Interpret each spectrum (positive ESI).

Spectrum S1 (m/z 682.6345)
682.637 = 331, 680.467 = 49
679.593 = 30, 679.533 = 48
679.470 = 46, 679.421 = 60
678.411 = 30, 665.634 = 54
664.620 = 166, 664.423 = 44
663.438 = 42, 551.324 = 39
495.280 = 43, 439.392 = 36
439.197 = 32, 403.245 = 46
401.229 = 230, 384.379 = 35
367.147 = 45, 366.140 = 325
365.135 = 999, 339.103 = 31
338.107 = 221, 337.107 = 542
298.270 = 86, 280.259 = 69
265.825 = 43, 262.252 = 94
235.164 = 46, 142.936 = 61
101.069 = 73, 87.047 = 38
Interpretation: Ion formula C42H84NO5+; adduct and structure open. Observed at 9.7 min.

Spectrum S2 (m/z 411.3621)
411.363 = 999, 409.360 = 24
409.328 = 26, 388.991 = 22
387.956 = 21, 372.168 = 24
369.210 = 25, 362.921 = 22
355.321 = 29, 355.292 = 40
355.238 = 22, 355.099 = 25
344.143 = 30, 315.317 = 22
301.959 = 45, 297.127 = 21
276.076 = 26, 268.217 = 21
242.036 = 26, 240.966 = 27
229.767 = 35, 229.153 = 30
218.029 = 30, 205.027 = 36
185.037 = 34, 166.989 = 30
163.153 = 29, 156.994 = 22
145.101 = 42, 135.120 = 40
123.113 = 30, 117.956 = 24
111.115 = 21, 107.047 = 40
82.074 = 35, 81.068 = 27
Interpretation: Best ion formula, uncertain: C29H47O+. A better scan would help confirm this. Observed at 9.8 min.

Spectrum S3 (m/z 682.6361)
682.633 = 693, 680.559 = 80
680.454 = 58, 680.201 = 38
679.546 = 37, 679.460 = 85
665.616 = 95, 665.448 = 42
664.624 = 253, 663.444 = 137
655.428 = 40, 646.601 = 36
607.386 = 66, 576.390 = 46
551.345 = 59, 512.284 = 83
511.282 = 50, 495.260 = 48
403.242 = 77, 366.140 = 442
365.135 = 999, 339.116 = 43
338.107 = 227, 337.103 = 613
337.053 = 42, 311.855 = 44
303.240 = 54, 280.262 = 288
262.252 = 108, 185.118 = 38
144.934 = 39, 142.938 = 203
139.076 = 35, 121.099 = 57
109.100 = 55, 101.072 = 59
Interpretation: Ion formula C42H84NO5+; adduct and structure open. A better scan would help confirm this. Observed at 9.8 min.

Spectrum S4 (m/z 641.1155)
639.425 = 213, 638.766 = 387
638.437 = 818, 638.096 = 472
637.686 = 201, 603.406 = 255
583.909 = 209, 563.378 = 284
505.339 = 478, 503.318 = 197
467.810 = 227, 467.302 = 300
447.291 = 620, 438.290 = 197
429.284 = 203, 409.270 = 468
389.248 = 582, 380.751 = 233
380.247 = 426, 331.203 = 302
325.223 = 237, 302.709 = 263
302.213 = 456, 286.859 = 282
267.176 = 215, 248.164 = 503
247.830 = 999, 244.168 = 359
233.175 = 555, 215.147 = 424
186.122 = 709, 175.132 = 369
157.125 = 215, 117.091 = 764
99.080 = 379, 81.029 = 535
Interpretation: Best ion formula, uncertain: C30H25O16+. A better scan would help confirm this. Much of the strong signal is not assigned to this ion. Observed at 9.8 min.

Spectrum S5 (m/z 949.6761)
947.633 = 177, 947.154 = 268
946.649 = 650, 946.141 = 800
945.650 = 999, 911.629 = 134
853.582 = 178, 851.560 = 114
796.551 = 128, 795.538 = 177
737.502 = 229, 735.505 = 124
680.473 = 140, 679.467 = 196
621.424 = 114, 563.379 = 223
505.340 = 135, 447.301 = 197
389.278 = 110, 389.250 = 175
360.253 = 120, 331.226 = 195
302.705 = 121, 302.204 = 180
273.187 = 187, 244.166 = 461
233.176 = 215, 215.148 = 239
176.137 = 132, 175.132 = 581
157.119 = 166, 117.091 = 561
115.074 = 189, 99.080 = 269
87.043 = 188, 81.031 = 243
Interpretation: Small ions: 87.043 C4H7O2+. Observed at 9.8 min.

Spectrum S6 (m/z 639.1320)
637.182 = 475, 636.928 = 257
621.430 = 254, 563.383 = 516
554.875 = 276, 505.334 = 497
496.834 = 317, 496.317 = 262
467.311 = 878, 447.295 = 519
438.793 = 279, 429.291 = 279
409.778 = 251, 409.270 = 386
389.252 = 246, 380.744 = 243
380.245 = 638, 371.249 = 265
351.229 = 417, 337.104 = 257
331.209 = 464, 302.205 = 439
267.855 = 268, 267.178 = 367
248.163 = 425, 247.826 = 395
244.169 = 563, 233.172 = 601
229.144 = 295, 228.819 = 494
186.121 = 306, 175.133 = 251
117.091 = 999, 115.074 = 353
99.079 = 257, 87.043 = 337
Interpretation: Small ions: 117.091 C6H13O2+. Observed at 9.8 min.

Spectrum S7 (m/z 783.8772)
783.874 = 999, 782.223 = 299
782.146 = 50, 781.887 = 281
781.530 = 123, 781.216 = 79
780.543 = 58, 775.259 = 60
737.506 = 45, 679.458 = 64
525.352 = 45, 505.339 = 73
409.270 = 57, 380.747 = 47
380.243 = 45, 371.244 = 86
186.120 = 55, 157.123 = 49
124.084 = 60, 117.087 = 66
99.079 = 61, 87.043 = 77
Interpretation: Small ions: 157.123 C9H17O2+, 87.043 C4H7O2+. Observed at 9.9 min.

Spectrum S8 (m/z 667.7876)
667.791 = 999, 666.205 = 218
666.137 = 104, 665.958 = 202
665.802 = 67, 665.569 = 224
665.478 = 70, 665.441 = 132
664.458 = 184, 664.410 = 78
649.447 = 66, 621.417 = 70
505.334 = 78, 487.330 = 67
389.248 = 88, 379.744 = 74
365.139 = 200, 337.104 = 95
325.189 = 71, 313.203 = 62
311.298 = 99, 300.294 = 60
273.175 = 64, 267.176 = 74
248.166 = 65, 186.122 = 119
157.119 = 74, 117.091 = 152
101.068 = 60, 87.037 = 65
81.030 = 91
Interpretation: Reads as inorganic or metal-containing ion. A better scan would help confirm this. (p = 0.67). Observed at 9.9 min.

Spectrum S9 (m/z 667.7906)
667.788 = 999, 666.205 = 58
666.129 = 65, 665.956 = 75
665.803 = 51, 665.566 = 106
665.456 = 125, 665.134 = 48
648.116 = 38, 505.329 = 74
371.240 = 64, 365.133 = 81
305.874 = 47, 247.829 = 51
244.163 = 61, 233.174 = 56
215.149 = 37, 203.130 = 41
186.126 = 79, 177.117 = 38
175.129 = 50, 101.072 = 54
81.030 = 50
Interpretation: Reads as inorganic or metal-containing ion. A better scan would help confirm this. (p = 0.78). Observed at 9.9 min.

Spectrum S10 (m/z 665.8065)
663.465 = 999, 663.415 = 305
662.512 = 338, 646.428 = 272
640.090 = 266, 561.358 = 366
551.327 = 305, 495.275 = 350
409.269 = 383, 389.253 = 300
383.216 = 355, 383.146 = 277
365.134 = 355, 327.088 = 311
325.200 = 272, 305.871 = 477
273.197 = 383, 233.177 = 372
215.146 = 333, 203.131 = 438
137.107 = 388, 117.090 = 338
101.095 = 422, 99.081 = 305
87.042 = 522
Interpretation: Reads as inorganic or metal-containing ion. A better scan would help confirm this. (p = 0.76). Observed at 9.9 min.

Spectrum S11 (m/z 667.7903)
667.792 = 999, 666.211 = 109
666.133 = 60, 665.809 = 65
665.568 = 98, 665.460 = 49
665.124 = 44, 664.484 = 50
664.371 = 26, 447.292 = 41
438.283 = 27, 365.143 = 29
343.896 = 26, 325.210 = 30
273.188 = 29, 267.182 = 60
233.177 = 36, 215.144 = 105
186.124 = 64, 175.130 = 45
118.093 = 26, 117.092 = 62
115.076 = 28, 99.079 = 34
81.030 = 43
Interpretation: Reads as inorganic or metal-containing ion. A better scan would help confirm this. (p = 0.78). Observed at 9.9 min.

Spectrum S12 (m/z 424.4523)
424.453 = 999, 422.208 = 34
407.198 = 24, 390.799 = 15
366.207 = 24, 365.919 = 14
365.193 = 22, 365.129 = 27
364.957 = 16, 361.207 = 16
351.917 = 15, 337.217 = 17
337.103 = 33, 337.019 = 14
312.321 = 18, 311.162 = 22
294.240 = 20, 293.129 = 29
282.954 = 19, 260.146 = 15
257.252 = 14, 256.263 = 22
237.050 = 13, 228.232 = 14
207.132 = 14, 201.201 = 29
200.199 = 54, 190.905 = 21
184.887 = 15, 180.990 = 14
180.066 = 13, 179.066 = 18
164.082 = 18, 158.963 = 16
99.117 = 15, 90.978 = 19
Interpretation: Best ion formula, uncertain: C28H58NO+. A better scan would help confirm this. Observed at 9.9 min.

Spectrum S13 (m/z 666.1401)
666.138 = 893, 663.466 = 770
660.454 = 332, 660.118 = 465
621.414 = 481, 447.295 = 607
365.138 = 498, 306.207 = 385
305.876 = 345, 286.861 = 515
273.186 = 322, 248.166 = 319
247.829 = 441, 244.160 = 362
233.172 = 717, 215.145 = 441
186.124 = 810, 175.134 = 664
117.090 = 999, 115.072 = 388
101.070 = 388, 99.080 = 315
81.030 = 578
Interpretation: Reads as inorganic or metal-containing ion. A better scan would help confirm this. (p = 0.78). Observed at 10.0 min.

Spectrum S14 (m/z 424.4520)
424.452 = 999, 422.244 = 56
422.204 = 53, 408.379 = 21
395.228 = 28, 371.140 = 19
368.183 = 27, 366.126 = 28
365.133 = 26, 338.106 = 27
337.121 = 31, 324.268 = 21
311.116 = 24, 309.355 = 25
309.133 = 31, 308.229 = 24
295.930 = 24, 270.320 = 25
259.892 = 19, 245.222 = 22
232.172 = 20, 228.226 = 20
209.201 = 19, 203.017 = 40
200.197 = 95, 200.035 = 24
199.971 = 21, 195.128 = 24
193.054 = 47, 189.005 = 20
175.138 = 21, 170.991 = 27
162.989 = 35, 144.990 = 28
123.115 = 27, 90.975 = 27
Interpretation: Best ion formula, uncertain: C28H58NO+. A better scan would help confirm this. Observed at 10.0 min.

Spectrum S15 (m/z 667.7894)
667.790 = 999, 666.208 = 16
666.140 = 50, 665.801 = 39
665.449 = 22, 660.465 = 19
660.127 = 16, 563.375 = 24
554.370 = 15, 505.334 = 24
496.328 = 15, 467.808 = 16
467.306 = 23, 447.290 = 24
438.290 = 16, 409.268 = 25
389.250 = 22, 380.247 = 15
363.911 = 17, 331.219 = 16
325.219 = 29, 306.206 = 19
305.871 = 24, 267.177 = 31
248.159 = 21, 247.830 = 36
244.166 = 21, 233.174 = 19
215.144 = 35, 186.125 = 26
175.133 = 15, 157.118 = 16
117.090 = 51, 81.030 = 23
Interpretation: Reads as inorganic or metal-containing ion. A better scan would help confirm this. (p = 0.78). Observed at 10.0 min.

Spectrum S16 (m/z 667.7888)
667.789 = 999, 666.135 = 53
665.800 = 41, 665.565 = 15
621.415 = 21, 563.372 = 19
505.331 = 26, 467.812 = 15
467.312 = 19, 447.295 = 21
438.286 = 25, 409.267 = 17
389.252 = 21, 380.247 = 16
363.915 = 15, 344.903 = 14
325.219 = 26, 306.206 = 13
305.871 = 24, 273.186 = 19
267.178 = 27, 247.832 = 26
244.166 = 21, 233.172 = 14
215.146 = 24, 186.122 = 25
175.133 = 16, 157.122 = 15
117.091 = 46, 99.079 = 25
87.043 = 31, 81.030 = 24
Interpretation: Reads as inorganic or metal-containing ion. A better scan would help confirm this. (p = 0.78). Observed at 10.0 min.

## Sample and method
Sample origin: Homo sapiens
Instrument: maXis
Study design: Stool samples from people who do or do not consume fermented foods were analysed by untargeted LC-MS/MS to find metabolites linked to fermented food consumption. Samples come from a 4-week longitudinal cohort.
Material: feces
Data set: Danone fermentation study
